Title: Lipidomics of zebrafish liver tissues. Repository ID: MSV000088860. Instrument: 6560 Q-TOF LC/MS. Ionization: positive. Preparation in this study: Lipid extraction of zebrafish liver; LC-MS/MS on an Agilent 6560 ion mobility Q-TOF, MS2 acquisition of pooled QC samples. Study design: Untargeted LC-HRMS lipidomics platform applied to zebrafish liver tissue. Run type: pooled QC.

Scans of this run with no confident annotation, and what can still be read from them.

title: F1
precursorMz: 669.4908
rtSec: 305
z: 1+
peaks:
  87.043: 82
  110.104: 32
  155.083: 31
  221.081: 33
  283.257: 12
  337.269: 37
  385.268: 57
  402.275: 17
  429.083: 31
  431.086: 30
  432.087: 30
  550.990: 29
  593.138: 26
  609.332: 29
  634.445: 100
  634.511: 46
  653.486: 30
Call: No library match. No confident formula. Precursor loses H2O + NH3 to 634.445. Low-mass fragments fit 87.043 C4H7O2+.

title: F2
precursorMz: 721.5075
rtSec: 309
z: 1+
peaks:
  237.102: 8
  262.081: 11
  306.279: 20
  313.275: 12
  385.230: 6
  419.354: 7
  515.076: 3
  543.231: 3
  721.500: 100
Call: Tentative composition C38H74O10P+. Confidence 0.69.
Fragment ions: 313.275 = C19H37O3+; 419.354 = C27H47O3+; 721.500 = C38H74O10P+ (precursor)

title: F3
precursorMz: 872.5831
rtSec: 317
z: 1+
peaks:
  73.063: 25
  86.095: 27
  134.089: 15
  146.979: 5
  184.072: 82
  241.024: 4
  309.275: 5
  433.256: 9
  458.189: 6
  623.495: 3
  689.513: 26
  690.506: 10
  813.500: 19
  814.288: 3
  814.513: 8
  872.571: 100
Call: Tentative composition C48H84NNaO9P+. This ion alone may not settle the call. Confidence 0.71.
Fragment ions: 241.024 = C8H11NaO5P+; 309.275 = C18H38NaO2+; 813.500 = C45H75NaO9P+ loss of C3H9N; 872.571 = C48H84NNaO9P+ (precursor)

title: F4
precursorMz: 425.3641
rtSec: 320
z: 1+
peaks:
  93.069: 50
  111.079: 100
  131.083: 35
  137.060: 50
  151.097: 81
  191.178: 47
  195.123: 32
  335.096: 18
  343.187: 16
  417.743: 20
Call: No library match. Ranked ion formulas (unconfirmed): C24H50NaO4+ (score 0.18, explains 71%).

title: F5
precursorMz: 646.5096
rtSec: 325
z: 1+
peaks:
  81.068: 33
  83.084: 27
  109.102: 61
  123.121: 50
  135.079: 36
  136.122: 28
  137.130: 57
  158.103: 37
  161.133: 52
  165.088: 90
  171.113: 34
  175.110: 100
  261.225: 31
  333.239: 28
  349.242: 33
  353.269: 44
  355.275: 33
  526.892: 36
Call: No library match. No confident formula. Low-mass fragments fit 161.133 C12H17+, 109.102 C8H13+.

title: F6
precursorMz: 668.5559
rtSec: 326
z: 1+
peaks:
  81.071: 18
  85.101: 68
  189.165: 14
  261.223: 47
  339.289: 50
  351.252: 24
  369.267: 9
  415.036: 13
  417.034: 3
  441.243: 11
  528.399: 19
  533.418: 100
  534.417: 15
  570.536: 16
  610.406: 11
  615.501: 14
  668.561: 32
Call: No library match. No confident formula. Low-mass fragments fit 85.101 C6H13+, 81.071 C6H9+.

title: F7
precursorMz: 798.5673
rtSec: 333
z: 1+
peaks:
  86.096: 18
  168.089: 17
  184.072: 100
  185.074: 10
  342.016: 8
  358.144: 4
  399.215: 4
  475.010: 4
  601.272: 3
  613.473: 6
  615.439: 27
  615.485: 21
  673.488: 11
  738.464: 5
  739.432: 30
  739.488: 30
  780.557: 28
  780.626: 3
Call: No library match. No confident formula. Precursor loses C3H9N to 739.488. Low-mass fragments fit 86.096 C5H12N+.

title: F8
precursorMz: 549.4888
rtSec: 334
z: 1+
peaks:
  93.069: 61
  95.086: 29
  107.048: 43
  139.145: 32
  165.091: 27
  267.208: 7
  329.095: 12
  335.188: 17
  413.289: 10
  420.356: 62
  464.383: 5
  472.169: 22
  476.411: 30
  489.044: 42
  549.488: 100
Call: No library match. No confident formula. Low-mass fragments fit 95.086 C7H11+, 93.069 C7H9+.

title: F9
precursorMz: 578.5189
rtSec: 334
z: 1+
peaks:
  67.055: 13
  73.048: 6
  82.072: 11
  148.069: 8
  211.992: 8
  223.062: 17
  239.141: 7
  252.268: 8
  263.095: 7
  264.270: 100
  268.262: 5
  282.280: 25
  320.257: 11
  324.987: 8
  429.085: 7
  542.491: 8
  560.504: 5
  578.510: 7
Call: Composition C36H68NO4+; not identified further.

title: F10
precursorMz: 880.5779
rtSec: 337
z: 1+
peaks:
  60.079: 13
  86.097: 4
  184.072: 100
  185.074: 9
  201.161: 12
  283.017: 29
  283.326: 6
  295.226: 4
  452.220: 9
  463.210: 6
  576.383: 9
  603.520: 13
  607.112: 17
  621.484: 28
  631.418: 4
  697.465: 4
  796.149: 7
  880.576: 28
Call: Tentative composition C48H83NO11P+. Confidence 0.74.
Fragment ions: 86.097 = C5H12N+; 184.072 = C5H15NO4P+; 295.226 = C18H31O3+; 603.520 = C35H71O7+; 880.576 = C48H83NO11P+ (precursor)

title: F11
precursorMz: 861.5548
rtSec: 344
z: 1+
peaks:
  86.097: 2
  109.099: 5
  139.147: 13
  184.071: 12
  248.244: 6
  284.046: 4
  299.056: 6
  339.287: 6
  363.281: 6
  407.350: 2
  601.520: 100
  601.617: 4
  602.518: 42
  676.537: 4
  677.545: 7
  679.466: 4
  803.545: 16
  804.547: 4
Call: Likely formula C45H81O13P ([M+H]+, ion C45H82O13P+). Likely class: Glycerophospholipids. Confidence 0.79.
Fragment ions: 139.147 = C10H19+; 299.056 = C16H11O6+; 339.287 = C21H39O3+; 601.520 = C39H69O4+; 677.545 = C38H78O7P+; 803.545 = C43H80O11P+ loss of C2H2O2

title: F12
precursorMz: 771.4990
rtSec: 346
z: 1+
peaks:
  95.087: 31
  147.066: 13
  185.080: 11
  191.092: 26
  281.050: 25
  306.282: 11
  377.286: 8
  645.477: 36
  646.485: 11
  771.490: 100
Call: Tentative composition C43H73NaO8P+. This ion alone may not settle the call. Confidence 0.72.
Fragment ions: 185.080 = C9H13O4+; 191.092 = C8H15O5+; 377.286 = C27H37O+; 771.490 = C43H73NaO8P+ (precursor)

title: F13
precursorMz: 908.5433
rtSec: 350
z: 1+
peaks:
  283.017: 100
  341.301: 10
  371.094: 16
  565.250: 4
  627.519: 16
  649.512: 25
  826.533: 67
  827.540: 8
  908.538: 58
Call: A weak lead: PI 38:5, C47H81O13P, [M+Na]+. What was isolated is the M+1 isotope of that ion. Confidence 0.60.

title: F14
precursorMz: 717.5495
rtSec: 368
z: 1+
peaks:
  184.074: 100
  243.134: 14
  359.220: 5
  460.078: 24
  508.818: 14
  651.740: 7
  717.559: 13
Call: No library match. Ranked ion formulas (unconfirmed): C40H78O8P+ (score 0.16, explains 59%).

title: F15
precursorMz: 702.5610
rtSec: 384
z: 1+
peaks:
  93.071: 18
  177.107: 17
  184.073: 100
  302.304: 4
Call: Tentative composition C38H77N3O6P+. Confidence 0.62.
Fragment ions: 93.071 = C7H9+; 184.073 = C5H15NO4P+
